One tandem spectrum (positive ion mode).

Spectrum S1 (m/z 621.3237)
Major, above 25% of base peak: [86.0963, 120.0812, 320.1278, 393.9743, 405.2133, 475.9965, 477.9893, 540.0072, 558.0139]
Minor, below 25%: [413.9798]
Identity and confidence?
Best ion formula, uncertain: C29H45N6O9+. This scan alone may not settle the call. Some main peaks are unassigned, so the spectrum may be mixed. Elutes at 2.7 min.

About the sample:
Sample origin: Prevotella amnii
MS platform: maXis
Preparation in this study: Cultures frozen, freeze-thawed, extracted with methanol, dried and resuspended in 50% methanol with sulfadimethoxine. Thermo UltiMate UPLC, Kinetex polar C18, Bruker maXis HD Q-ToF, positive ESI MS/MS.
Extract: methanol
Method: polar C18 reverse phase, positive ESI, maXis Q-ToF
Time: 72 h anaerobic incubation
Strain: Prevotella amnii CRIS 21A_A
Material: bacterial culture
Medium: fecal culture medium with bile salts
Project: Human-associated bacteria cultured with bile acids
